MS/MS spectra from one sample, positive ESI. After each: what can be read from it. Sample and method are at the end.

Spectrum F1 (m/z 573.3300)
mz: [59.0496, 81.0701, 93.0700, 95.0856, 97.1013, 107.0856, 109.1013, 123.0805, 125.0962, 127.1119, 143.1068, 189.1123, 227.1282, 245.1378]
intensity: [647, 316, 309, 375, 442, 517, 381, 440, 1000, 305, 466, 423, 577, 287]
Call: Tentative formulas, best first: C26H53O11S+ (100% of fragment height). If right, neutral C26H52O11S, [M+H]+. If C26H53O11S+: fragments: 245.1378 C12H21O5+, 227.1282 C12H19O4+, 189.1123 C9H17O4+, 143.1068 C8H15O2+, 127.1119 C8H15O+, 125.0962 C8H13O+, 109.1013 C8H13+, 107.0856 C8H11+, 97.1013 C7H13+, 95.0856 C7H11+, 93.0700 C7H9+, 81.0701 C6H9+, 59.0496 C3H7O+. Retention 3.5 min.

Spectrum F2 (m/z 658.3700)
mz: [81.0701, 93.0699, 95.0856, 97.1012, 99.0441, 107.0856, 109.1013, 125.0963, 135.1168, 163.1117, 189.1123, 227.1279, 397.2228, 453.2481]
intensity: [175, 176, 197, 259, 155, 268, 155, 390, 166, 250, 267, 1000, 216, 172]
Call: Tentative formulas, best first: C33H57NO10P+ (100% of fragment height). By mass alone: 135.1168 C10H15+, 125.0963 C8H13O+, 109.1013 C8H13+, 107.0856 C8H11+, 99.0441 C5H7O2+, 97.1012 C7H13+, 95.0856 C7H11+, 93.0699 C7H9+, 81.0701 C6H9+. Retention 3.8 min.

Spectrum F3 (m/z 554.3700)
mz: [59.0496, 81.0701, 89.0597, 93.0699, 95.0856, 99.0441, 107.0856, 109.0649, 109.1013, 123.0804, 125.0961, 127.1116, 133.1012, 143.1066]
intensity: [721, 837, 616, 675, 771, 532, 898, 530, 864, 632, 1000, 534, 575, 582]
label: ["C3H7O+", "C6H9+", null, "C7H9+", "C7H11+", "C5H7O2+", "C8H11+", "C7H9O+", "C8H13+", null, "C8H13O+", "C8H15O+", "C10H13+", "C8H15O2+"]
Call: Best ion formula, uncertain: C30H52NO8+. Another ion of the same compound would help confirm this. (p = 0.59). Retention 4.0 min.

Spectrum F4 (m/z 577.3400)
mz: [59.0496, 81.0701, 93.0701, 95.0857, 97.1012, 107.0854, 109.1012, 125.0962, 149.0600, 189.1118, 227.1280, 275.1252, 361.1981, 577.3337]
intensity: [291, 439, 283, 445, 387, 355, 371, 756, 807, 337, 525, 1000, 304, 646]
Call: By mass alone: 125.0962 C8H13O+, 109.1012 C8H13+, 107.0854 C8H11+, 97.1012 C7H13+, 95.0857 C7H11+, 93.0701 C7H9+, 81.0701 C6H9+, 59.0496 C3H7O+. Retention 4.0 min.

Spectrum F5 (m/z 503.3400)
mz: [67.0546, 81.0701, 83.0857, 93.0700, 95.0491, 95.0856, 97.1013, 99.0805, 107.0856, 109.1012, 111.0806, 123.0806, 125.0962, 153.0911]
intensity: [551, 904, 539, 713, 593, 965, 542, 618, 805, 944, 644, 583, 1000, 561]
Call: Tentative formulas, best first: C27H51O6S+ (100% of fragment height). By mass alone: 125.0962 C8H13O+, 111.0806 C7H11O+, 109.1012 C8H13+, 107.0856 C8H11+, 99.0805 C6H11O+, 97.1013 C7H13+, 95.0856 C7H11+, 93.0700 C7H9+, 83.0857 C6H11+, 81.0701 C6H9+, 67.0546 C5H7+. Retention 4.0 min.

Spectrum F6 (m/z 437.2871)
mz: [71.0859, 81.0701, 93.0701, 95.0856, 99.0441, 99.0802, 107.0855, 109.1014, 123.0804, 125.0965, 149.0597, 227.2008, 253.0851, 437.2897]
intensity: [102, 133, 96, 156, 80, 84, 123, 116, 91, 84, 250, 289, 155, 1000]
label: ["C5H11+", "C6H9+", "C7H9+", "C7H11+", "C5H7O2+", "C6H11O+", "C8H11+", "C8H13+", null, "C8H13O+", "C9H9O2+", "C14H27O2+", null, "C25H41O6+ precursor"]
Call: Tentatively 2-[2-(2-dodecanoyloxyethoxy)ethoxy]ethyl benzoate, CCCCCCCCCCCC(=O)OCCOCCOCCOC(=O)c1ccccc1 or a related isomer (C25H40O6, [M+H]+). (p = 0.59). Retention 4.1 min.
Ranked candidates for C25H40O6 [M+H]+: 2-[2-(2-dodecanoyloxyethoxy)ethoxy]ethyl benzoate, CCCCCCCCCCCC(=O)OCCOCCOCCOC(=O)c1ccccc1 (0.59) | not listed (0.41)

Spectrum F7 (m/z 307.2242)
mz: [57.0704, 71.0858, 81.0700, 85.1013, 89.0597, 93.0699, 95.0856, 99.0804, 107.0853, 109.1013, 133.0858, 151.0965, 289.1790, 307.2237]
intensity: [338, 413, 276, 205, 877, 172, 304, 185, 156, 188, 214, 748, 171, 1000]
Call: By mass alone: 109.1013 C8H13+, 107.0853 C8H11+, 95.0856 C7H11+, 93.0699 C7H9+, 89.0597 C4H9O2+, 85.1013 C6H13+, 81.0700 C6H9+, 71.0858 C5H11+, 57.0704 C4H9+. Often a marker: 89.0597 (polyethylene glycol unit); isomers are possible. Retention 4.1 min.

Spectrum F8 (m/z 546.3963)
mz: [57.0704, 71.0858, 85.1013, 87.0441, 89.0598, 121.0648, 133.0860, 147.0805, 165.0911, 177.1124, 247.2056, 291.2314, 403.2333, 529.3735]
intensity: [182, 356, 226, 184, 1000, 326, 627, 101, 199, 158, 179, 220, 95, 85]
label: ["C4H9+", "C5H11+", "C6H13+", "C4H7O2+", null, "C8H9O+", null, "C10H11O+", "C10H13O2+", null, "C17H27O+", "C19H31O2+", "C20H35O8+", "C29H53O8+ (NH3 lost)"]
Call: Tentatively CCCCCCCCCc1ccc(OCCOCCOCCOCCOCCOCCOCCO)cc1 or a related isomer (C29H52O8, [M+NH4]+). Likely class: Benzene and substituted derivatives. (p = 0.52). Retention 4.5 min.
Ranked candidates for C29H52O8 [M+NH4]+: CCCCCCCCCc1ccc(OCCOCCOCCOCCOCCOCCOCCO)cc1 (0.22) | CCCCCCC(C)(C)c1ccc(OCCOCCOCCOCCOCCOCCOCCO)cc1 (0.18) | not listed (0.60)

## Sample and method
Source: Homo sapiens
Acquired on: Q Exactive
Method: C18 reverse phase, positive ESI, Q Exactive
Extract: ethanol-water (9:1)
Material: oral cavity swab
Time: day 3
